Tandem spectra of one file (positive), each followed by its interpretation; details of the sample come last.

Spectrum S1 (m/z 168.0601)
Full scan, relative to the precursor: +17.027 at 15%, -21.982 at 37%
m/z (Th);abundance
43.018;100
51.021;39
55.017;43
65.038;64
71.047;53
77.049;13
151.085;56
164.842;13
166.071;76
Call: Unassigned. Retention 4.5 min. Energy setting: 20.

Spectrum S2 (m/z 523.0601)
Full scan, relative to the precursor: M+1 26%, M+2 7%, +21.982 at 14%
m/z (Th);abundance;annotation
86.059;8;C4H8NO+
129.101;7;C6H13N2O+
132.075;9;
136.073;61;C8H10NO+
146.051;8;
147.042;11;C9H7O2+
156.119;9;
165.052;50;
169.058;8;C7H9N2O3+
180.049;8;
182.078;100;
183.085;12;C6H15O6+
199.054;7;
216.030;43;
260.054;10;
261.032;9;
262.035;72;
263.040;7;
280.038;7;
306.112;9;C16H20NO3S+
325.982;11;
458.237;9;
Call: Composition C18H23N2O12S2+; not identified further. A better scan would help confirm this. (p = 0.91). Retention 4.5 min. Energy setting: 20.

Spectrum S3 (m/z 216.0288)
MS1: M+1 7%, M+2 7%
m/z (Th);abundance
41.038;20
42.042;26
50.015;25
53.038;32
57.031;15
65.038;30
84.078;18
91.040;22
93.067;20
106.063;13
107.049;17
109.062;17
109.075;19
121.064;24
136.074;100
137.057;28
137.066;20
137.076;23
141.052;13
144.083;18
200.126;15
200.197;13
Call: Best ion formula, uncertain: C11H6NO4+. Possibly formed in the source. Much of the strong signal is not assigned to this ion. Retention 4.5 min. Energy setting: 20.

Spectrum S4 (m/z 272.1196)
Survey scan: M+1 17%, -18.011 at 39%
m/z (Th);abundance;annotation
43.016;44;
43.040;49;
44.060;31;
45.044;26;
55.054;100;C4H7+
56.049;91;C3H6N+
61.027;25;C2H5O2+
69.031;28;
70.072;26;
72.080;80;C4H10N+
115.035;36;
121.037;32;
122.024;20;C6H4NO2+
126.062;63;
129.098;27;
130.050;29;C5H8NO3+
139.006;18;
142.046;47;
187.074;33;
195.056;23;
208.110;28;
226.131;27;
Call: Likely formula C11H19N3O6 ([M+H-H2O]+, ion C11H18N3O5+). Another ion of the same compound would help confirm this. (p = 0.76). Retention 4.7 min. Energy setting: 20.

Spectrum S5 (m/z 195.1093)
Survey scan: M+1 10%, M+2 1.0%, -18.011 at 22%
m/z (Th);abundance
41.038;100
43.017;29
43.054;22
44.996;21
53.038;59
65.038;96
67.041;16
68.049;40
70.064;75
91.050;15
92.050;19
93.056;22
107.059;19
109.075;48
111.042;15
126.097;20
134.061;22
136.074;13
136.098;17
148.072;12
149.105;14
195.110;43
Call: Tentative formulas, best first: C10H15N2O2+, score 0.54. Top candidate: [M+H]+ of C10H14N2O2. Under C10H15N2O2+: assigned ions: 149.105 C9H13N2+, 136.074 C8H10NO+, 134.061 C8H8NO+, 111.042 C6H7O2+, 109.075 C6H9N2+, 107.059 C6H7N2+, 92.050 C6H6N+, 91.050 C2H7N2O2+, 70.064 C4H8N+, 68.049 C4H6N+, 65.038 C5H5+, 53.038 C4H5+, 44.996 CHO2+, 43.054 C3H7+, 43.017 C2H3O+, 41.038 C3H5+. Mass differences fit CH2O2 to 149.105. Retention 4.8 min. Energy setting: 20.

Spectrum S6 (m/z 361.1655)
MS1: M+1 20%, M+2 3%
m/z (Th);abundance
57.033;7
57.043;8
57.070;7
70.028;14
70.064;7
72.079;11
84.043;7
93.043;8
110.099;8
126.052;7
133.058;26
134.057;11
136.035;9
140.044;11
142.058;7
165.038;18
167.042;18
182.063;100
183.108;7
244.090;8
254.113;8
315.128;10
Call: By mass alone: 72.079 C4H10N+, 70.064 C4H8N+, 70.028 C3H4NO+, 57.070 C4H9+, 57.043 C2H5N2+, 57.033 C3H5O+. Retention 4.9 min. Energy setting: 20.

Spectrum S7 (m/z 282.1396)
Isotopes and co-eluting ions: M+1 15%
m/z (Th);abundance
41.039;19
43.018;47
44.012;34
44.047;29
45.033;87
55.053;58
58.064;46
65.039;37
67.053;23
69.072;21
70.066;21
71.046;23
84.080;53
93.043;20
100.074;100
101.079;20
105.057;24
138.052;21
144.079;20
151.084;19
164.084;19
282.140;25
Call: By mass alone: 84.080 C5H10N+, 70.066 C4H8N+, 58.064 C3H8N+, 55.053 C4H7+, 45.033 C2H5O+, 43.018 C2H3O+, 41.039 C3H5+. Possible markers: 84.080 (lysine or pipecolate immonium), 70.066 (proline immonium). Retention 4.9 min. Energy setting: 20.

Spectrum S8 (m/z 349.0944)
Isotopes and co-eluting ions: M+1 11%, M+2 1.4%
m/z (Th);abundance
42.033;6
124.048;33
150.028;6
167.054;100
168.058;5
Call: Reads as siloxane background ion. (p = 0.95). Retention 5.0 min. Energy setting: 20.

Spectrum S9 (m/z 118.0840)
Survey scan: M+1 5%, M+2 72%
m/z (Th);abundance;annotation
42.033;75;C2H4N+ (C3H8O2 lost)
50.016;68;
51.022;100;C4H3+ (CH9NO2 lost)
53.038;62;C4H5+ (CH7NO2 lost)
55.054;78;C4H7+ (CH5NO2 lost)
55.933;17;
56.050;30;C3H6N+ (C2H6O2 lost)
65.036;50;
72.081;40;C4H10N+ (CH2O2 lost)
72.995;7;
75.894;7;
77.066;33;
81.069;38;
89.959;10;
103.058;26;
Call: Composition C5H12NO2+; not identified further. Likely class: Carboxylic acids and derivatives. A better scan would help confirm this. (p = 0.97). Retention 5.0 min. Energy setting: 20.

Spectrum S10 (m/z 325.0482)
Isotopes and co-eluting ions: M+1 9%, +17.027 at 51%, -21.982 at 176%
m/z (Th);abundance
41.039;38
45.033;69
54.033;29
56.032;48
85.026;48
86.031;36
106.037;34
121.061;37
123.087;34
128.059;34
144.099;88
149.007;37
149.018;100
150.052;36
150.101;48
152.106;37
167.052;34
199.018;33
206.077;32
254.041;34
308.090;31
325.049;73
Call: Composition C12H14NaO9+; not identified further. Another ion of the same compound would help confirm this. Retention 5.2 min. Energy setting: 20.

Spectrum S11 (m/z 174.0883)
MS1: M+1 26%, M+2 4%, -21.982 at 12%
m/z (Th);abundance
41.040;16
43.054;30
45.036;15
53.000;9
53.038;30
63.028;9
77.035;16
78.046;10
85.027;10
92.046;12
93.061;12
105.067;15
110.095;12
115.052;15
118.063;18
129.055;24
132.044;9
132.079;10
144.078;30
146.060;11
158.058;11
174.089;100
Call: Mass differences fit CH2O to 144.078, C2H2O to 132.079. By mass alone: 43.054 C3H7+, 41.040 C3H5+. Retention 5.3 min. Energy setting: 20.

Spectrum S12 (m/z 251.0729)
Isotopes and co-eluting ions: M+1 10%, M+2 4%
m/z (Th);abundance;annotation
43.017;5;C2H3O+
45.043;4;
55.028;7;C2H3N2+
55.054;3;
58.995;3;
67.016;9;
80.056;3;
110.034;6;C4H4N3O+
119.033;15;
134.053;3;
137.043;100;
138.047;8;
147.037;4;
153.050;4;
159.087;4;
162.074;3;
181.061;4;C8H9N2O3+ (C2H2N2O lost)
233.122;4;
Call: Likely formula C10H10N4O4 ([M+H]+, ion C10H11N4O4+). A better scan would help confirm this. (p = 0.87). Retention 5.4 min. Energy setting: 20.
Ranked candidates for C10H10N4O4 [M+H]+: 0.14 O=c1[nH]cnc2c1ncn2C1OC(CO)=CC1O; 0.05 O=c1[nH]cnc2c1ncn2C1OC(CO)C2OC21; 0.04 O=c1[nH]cnc2c1ncn2C1C=C(O)C(CO)O1 (in silico); 0.77 none of these

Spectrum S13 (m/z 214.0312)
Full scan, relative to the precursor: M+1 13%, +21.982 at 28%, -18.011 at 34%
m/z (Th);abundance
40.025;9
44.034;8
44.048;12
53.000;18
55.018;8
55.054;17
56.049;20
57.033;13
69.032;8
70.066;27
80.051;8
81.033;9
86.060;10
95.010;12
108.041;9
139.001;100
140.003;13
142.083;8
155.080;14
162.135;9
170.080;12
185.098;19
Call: Tentative formulas, best first: C8H8NO6+, score 0.39. Mass differences fit C2H5NO2 to 139.001. By mass alone: 86.060 C4H8NO+, 57.033 C3H5O+, 56.049 C3H6N+, 55.018 C3H3O+, 44.048 C2H6N+. Retention 5.5 min. Energy setting: 20.

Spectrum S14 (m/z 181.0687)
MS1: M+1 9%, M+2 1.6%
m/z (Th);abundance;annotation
42.033;32;C2H4N+
56.049;5;C3H6N+
57.044;2;
67.028;11;C3H3N2+
69.045;6;C3H5N2+
83.060;4;C4H7N2+ (C3H2N2O2 lost)
108.055;6;C5H6N3+ (C2H3NO2 lost)
110.069;22;C5H8N3+ (C2HNO2 lost)
111.071;2;
113.032;3;
122.057;5;
123.042;4;
135.065;8;C6H7N4+ (CH2O2 lost)
137.080;11;C6H9N4+ (CO2 lost)
138.064;67;C6H8N3O+ (HNCO lost)
139.060;2;
163.059;26;C7H7N4O+ (H2O lost)
181.069;100;C7H9N4O2+ precursor
Call: [M+H]+ of C7H8N4O2, probably Theobromine, Cn1cnc2c1c(=O)[nH]c(=O)n2C. Likely class: Imidazopyrimidines. (p = 0.86). Retention 5.6 min. Energy setting: 20.
Ranked candidates for C7H8N4O2 [M+H]+: 0.86 Theobromine, Cn1cnc2c1c(=O)[nH]c(=O)n2C; 0.14 none of these

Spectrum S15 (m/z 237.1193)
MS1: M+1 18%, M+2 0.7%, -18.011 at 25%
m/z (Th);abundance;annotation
42.033;16;C2H4N+
43.017;9;C2H3O+
44.050;17;C2H6N+
45.033;11;C2H5O+
53.039;13;C4H5+
55.054;17;C4H7+
56.048;36;C3H6N+
67.055;7;C5H7+
82.063;21;C5H8N+
84.080;28;C5H10N+
96.079;9;C6H10N+
120.080;8;C8H10N+
131.070;8;C6H11O3+
132.079;16;C9H10N+
134.095;15;C9H12N+
146.097;8;C10H12N+ (C2H5NO3 lost)
148.110;100;C10H14N+ (C2H3NO3 lost)
149.113;12;
158.093;24;
175.121;57;C11H15N2+ (CH2O3 lost)
176.106;7;C11H14NO+ (CH3NO2 lost)
176.125;7;
Call: Composition C12H17N2O3+; not identified further. A better scan would help confirm this. (p = 0.95). Retention 5.6 min. Energy setting: 20.
Ranked candidates for C12H18N2O4 [M+H-H2O]+: 0.20 pyrraline, NC(CCCCn1c(C=O)ccc1CO)C(=O)O; 0.80 none of these

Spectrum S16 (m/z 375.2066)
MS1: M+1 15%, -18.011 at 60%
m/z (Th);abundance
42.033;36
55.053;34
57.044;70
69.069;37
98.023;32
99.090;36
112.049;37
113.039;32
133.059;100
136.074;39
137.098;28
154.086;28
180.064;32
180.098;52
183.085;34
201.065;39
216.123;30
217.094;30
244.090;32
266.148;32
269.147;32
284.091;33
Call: By mass alone: 99.090 C5H11N2+, 69.069 C5H9+, 57.044 C2H5N2+, 55.053 C4H7+, 42.033 C2H4N+. Retention 5.8 min. Energy setting: 20.

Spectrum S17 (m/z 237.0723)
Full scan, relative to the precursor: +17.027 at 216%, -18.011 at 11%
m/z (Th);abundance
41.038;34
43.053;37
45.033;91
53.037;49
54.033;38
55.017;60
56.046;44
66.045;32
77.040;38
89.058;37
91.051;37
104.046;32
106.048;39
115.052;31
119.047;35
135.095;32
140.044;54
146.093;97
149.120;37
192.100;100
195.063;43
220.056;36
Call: Best ion formula, uncertain: C12H13O5+. Another ion of the same compound would help confirm this. Much of the strong signal is not assigned to this ion. Retention 5.8 min. Energy setting: 20.

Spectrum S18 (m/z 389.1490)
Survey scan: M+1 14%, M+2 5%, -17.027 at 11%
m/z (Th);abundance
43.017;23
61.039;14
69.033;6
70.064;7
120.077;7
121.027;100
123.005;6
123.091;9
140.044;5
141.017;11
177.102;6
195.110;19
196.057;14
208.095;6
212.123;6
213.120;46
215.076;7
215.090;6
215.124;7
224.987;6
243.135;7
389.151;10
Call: Mass differences fit C6H8O6 to 213.120. By mass alone: 70.064 C4H8N+, 43.017 C2H3O+. Retention 5.8 min. Energy setting: 20.

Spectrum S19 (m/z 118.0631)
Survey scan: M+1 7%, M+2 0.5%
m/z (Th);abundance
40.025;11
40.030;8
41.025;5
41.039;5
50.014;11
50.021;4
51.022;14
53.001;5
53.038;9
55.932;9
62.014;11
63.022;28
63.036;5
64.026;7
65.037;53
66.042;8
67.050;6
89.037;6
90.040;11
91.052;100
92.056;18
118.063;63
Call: Tentative formulas, best first: C8H8N+, score 0.59. Top candidate: [M+H]+ of C8H7N. Under C8H8N+: fragments: 91.052 C7H7+, 89.037 C7H5+, 65.037 C5H5+, 63.022 C5H3+, 53.038 C4H5+, 51.022 C4H3+, 41.039 C3H5+. Mass differences fit HCN to 91.052. Retention 5.9 min. Energy setting: 20.

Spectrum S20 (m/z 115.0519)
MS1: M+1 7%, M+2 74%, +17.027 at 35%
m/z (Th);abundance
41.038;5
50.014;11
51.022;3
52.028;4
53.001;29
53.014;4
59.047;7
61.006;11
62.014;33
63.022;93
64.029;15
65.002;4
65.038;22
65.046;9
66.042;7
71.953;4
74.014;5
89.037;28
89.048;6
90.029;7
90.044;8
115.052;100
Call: By mass alone: 41.038 C3H5+. Retention 5.9 min. Energy setting: 20.

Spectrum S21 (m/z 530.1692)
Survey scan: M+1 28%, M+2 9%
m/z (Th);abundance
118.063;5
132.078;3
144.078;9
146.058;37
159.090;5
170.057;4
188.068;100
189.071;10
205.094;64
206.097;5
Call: Tentative formulas, best first: C19H32NO16+, score 0.38. Retention 5.9 min. Energy setting: 20.

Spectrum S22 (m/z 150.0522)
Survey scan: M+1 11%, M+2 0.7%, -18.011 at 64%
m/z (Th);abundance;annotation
42.034;39;C2H4N+
42.970;4;
50.015;77;
51.022;100;C4H3+ (C4H5NO2 lost)
52.030;31;
53.013;21;
53.037;8;C4H5+ (C4H3NO2 lost)
69.042;5;
77.038;29;C6H5+ (C2H3NO2 lost)
77.920;4;
81.996;4;
104.048;21;C7H6N+ (CH2O2 lost)
112.900;10;
132.059;7;
Call: Best ion formula, uncertain: C8H8NO2+. Another ion of the same compound would help confirm this. (p = 0.76). Retention 6.0 min. Energy setting: 20.

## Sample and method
Organism: Homo sapiens
Acquired on: Bruker TIMS tof MS
Study design: Evaluates filter aided sample preparation (FASP) as a way to isolate both protein and metabolite fractions from one urine sample. Metabolite profiles of FASP filtrate and FASP residue (concentrate) are compared with untreated raw urine by LC-MS.
Sample: material: urine; extract: untreated raw urine; sample source: Urine; chromatography: Reversed phase; Bruker Intensity Solo 1.8 C18-2 (2.1 × 100 mm 1.8 μm 90 Å); factor: Metabolite peak Area
Dataset: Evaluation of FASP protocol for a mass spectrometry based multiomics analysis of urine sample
